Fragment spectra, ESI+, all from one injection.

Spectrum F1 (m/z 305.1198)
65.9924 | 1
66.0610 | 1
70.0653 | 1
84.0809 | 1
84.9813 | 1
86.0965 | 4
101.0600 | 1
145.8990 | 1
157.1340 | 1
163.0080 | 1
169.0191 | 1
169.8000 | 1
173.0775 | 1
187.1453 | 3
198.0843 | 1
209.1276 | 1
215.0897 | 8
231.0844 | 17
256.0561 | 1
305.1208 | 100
Fragments with one fitting formula: 101.0600 C5H9O2+, 86.0965 C5H12N+, 70.0653 C4H8N+. Commonly read as 86.0965 (leucine or isoleucine immonium), though other structures fit. No formula scored well. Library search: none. It comes off at 0.6 min.

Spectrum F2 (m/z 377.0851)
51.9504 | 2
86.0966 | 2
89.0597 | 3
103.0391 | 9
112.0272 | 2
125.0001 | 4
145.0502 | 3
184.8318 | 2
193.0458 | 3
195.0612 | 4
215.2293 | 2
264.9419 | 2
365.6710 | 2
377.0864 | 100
Fragments with one fitting formula: 103.0391 C4H7O3+, 89.0597 C4H9O2+, 86.0966 C5H12N+. Commonly read as 89.0597 (polyethylene glycol unit), 86.0966 (leucine or isoleucine immonium), though other structures fit. Ranked ion formulas (unconfirmed): C12H18N4O8P+ 0.40. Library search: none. It comes off at 0.6 min.

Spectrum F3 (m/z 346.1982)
72.0811 | 51 C4H10N+
84.0809 | 11 C5H10N+
86.0965 | 100 C5H12N+
89.0598 | 5 C4H9O2+
98.0739 | 5
129.1025 | 6 C6H13N2O+
133.0857 | 5
185.1648 | 67 C10H21N2O+
193.0527 | 5
213.1598 | 22 C11H21N2O2+
246.1339 | 7 C11H20NO5+
Tentatively Leu-Asp-Val, CC(C)CC(N)C(=O)NC(CC(=O)O)C(=O)NC(C(=O)O)C(C)C or a related isomer (C15H27N3O6, [M+H]+). Class: Polypeptides. (p = 0.51). It comes off at 0.6 min.

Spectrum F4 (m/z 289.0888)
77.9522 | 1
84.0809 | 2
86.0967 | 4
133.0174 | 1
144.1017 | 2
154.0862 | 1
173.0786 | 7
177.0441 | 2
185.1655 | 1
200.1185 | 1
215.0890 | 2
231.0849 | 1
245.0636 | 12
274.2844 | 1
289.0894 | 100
Losses from the precursor: C2H2O3 to 215.0890. Fragments with one fitting formula: 154.0862 C8H12NO2+, 86.0967 C5H12N+, 84.0809 C5H10N+. Commonly read as 86.0967 (leucine or isoleucine immonium), 84.0809 (lysine or pipecolate immonium), though other structures fit. No formula scored well. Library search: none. It comes off at 0.6 min.

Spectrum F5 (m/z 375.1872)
84.0445 | 2 C4H6NO+
84.0811 | 4 C5H10N+
86.0967 | 17 C5H12N+
89.0598 | 9 C4H9O2+
125.0712 | 2 C6H9N2O+
129.1023 | 14 C6H13N2O+
132.0772 | 10 C4H10N3O2+
133.0860 | 3
143.0338 | 22 C6H7O4+
145.0498 | 16 C6H9O4+
183.1136 | 2 C9H15N2O2+
225.0070 | 10
258.1057 | 3
273.1628 | 2
375.1874 | 100 C15H27N4O7+ precursor
Likely formula C15H26N4O7 ([M+H]+, ion C15H27N4O7+). A better scan would help confirm this. (p = 0.74). It comes off at 0.6 min.

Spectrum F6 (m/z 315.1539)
70.0655 | 4 C4H8N+
83.0491 | 4 C5H7O+
84.0447 | 7 C4H6NO+
84.0810 | 4 C5H10N+
86.0965 | 16 C5H12N+
90.0552 | 6 C3H8NO2+
101.0597 | 7 C5H9O2+
114.0660 | 8
185.0921 | 6 C8H13N2O3+
196.1214 | 12 C10H16N2O2+•
197.1290 | 8 C10H17N2O2+
198.0218 | 5
211.1085 | 4 C10H15N2O3+
225.1241 | 20 C11H17N2O3+ loss of C3H6O3
261.1211 | 4
268.1431 | 6
269.0318 | 5
269.1598 | 4
286.1517 | 47 C13H22N2O5+•
297.0906 | 13
297.1456 | 7 C14H21N2O5+ loss of H2O
315.1553 | 100 C14H23N2O6+ precursor
Tentative composition C14H23N2O6+. (p = 0.65). It comes off at 0.6 min.

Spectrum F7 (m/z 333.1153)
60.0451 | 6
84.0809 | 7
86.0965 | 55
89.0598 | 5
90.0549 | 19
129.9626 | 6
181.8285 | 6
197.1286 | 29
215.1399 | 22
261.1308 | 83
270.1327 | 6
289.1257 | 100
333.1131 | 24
Losses from the precursor: CO2 to 289.1257. Fragments with one fitting formula: 90.0549 C3H8NO2+, 89.0598 C4H9O2+, 86.0965 C5H12N+, 84.0809 C5H10N+. Commonly read as 86.0965 (leucine or isoleucine immonium), though other structures fit. No formula scored well. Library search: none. It comes off at 0.6 min.

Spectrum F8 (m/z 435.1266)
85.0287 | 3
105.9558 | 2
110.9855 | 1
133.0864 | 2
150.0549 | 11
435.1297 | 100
Fragments with one fitting formula: 85.0287 C4H5O2+. No formula scored well. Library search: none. It comes off at 0.6 min.

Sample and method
Organism: Homo sapiens
Acquired on: Q Exactive
Run details: swab type: S1; method: C18 RP-UHPLC Q Exactive positive; extract: 90% methanol; material: feces
Title: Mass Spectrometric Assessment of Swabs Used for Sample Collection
